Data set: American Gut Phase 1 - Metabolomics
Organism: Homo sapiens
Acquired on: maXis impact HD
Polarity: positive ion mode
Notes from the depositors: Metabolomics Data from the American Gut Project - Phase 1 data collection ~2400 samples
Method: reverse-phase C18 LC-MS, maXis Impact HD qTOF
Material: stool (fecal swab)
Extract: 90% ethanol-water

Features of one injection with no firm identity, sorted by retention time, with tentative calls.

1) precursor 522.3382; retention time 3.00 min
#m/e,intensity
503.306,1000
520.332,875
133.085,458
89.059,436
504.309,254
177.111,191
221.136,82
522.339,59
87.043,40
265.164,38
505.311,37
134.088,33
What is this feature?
Small ions: 133.085 C6H13O3+, 89.059 C4H9O2+. Commonly read as 133.085 (polyethylene glycol unit), 89.059 (polyethylene glycol unit), though other structures fit. No formula scored well. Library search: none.

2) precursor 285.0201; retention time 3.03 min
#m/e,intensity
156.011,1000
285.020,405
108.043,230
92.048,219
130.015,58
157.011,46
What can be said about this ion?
Tentatively Sulfaclozine, Nc1ccc(S(=O)(=O)Nc2cncc(Cl)n2)cc1 (C10H9ClN4O2S, [M+H]+). A better scan would help confirm this. Estimated probability 0.52.
Peak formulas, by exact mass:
- 108.043 C4H4N4+•
- 156.011 C6H6NO2S+
- 285.020 C10H10ClN4O2S+ precursor
Chance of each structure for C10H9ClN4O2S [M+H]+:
- 52% Sulfaclozine, Nc1ccc(S(=O)(=O)Nc2cncc(Cl)n2)cc1
- 33% Sulfachloropyridazine, Nc1ccc(S(=O)(=O)Nc2ccc(Cl)nn2)cc1
- 3% sulfachlorpyrazine, Nc1ccc(S(=O)(=O)Nc2cnc(Cl)cn2)cc1
- 12% not listed

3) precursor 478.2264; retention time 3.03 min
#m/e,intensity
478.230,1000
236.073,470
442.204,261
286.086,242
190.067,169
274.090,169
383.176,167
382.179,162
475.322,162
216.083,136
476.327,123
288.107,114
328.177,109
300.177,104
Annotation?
Losses from the precursor: 2 H2O to 442.204. No formula scored well. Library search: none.

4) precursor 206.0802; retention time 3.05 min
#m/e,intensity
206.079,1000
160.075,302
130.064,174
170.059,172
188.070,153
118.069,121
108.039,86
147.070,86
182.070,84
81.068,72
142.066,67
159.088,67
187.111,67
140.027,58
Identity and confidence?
[M+H]+ of C11H11NO3; a weak lead is Indolelactic acid, O=C(O)C(O)Cc1c[nH]c2ccccc12 or something close to it. Estimated probability 0.57.
Peak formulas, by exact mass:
- 130.064 C9H8N+ (C2H4O3 lost)
- 160.075 C10H10NO+ (CH2O2 lost)
- 170.059 C11H8NO+ (2 H2O lost)
- 188.070 C11H10NO2+ (H2O lost)
- 206.079 C11H12NO3+ precursor
Chance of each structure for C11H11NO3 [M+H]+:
- 33% Indolelactic acid, O=C(O)C(O)Cc1c[nH]c2ccccc12
- 67% not listed

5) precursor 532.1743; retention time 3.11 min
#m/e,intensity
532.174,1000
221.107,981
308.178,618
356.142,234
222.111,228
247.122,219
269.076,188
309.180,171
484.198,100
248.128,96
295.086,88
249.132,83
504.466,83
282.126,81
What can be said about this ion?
Losses from the precursor: C6H8O6 to 356.142. Formula candidates: C25H30N3O8S+ (85% of fragment height). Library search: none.

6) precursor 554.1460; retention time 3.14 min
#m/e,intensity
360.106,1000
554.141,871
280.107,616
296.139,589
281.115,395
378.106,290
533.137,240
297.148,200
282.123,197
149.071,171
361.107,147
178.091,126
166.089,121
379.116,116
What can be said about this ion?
Ion C23H28N3O11S+, likely [M+H]+ of C23H27N3O11S; structure open. Class: Benzimidazoles. A better scan would help confirm this. Estimated probability 0.72.
Peak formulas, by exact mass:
- 149.071 C8H9N2O+
- 166.089 C6H16NO2S+
- 280.107 C16H14N3O2+
- 282.123 C16H16N3O2+
- 554.141 C23H28N3O11S+ precursor

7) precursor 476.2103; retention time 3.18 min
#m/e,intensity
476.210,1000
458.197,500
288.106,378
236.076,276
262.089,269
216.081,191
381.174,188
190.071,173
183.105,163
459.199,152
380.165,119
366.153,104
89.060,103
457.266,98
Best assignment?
Losses from the precursor: H2O to 458.197. Small ions: 89.060 C4H9O2+. Commonly read as 89.060 (polyethylene glycol unit), though other structures fit. No formula scored well. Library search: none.

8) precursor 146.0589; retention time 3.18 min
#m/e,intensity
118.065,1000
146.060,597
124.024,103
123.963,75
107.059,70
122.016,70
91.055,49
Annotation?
The ion is C9H8NO+. A better scan would help confirm this. Estimated probability 0.98.
Peak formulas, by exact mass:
- 118.065 C8H8N+ (CO lost)
- 146.060 C9H8NO+ precursor

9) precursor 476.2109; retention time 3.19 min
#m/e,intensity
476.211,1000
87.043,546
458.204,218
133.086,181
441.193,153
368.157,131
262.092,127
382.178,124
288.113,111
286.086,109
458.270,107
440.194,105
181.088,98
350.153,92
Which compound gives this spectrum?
Small ions: 133.086 C6H13O3+, 87.043 C4H7O2+. Commonly read as 133.086 (polyethylene glycol unit), though other structures fit. No formula scored well. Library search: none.

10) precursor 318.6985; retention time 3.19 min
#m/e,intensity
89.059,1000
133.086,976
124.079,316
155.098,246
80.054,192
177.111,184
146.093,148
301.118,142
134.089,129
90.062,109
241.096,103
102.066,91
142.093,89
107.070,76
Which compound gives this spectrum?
Small ions: 107.070 C4H11O3+, 89.059 C4H9O2+. Commonly read as 89.059 (polyethylene glycol unit), though other structures fit. No formula scored well. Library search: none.

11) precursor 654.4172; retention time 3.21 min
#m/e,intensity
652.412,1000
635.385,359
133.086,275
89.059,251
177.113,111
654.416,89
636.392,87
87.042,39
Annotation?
[M+NH4]+ of C28H58O15, probably HO-PEG14-OH, OCCOCCOCCOCCOCCOCCOCCOCCOCCOCCOCCOCCOCCOCCO. What was isolated is the M+2 isotope of that ion. Estimated probability 0.75.

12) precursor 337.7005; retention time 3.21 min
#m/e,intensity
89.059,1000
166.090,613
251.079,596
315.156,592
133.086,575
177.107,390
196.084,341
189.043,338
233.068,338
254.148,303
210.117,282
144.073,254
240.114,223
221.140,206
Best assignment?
Small ions: 89.059 C4H9O2+. Commonly read as 89.059 (polyethylene glycol unit), though other structures fit. No formula scored well. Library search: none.

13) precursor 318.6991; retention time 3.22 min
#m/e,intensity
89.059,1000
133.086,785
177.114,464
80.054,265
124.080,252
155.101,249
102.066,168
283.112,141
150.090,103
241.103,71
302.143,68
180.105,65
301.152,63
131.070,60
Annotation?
Small ions: 102.066 C3H8N3O+, 89.059 C4H9O2+. Commonly read as 89.059 (polyethylene glycol unit), though other structures fit. No formula scored well. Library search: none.

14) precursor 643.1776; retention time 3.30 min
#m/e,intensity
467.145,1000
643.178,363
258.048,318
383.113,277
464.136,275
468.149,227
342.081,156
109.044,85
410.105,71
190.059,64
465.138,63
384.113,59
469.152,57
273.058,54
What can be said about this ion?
[M+Na]+ of C26H29FN6O11; a weak lead is Cc1nnc(C(=O)NC(C)(C)c2nc(C(=O)NCc3ccc(F)cc3)c(OC3OC(C(=O)O)C(O)C(O)C3O)c(=O)n2C)o1 or something close to it. A better scan would help confirm this. Estimated probability 0.54.
Peak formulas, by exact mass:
- 109.044 C7H6F+
- 643.178 C26H29FN6NaO11+ precursor
Chance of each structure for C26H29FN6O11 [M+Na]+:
- 54% Cc1nnc(C(=O)NC(C)(C)c2nc(C(=O)NCc3ccc(F)cc3)c(OC3OC(C(=O)O)C(O)C(O)C3O)c(=O)n2C)o1
- 46% not listed

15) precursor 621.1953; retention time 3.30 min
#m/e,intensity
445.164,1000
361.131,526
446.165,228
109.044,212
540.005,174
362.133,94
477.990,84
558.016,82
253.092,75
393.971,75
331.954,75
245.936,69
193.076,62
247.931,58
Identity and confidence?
[M+H]+ of C26H29FN6O11; a weak lead is Cc1nnc(C(=O)NC(C)(C)c2nc(C(=O)NCc3ccc(F)cc3)c(OC3OC(C(=O)O)C(O)C(O)C3O)c(=O)n2C)o1 or something close to it. This ion alone may not settle the call. Estimated probability 0.54.
Peak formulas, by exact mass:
- 109.044 C7H6F+
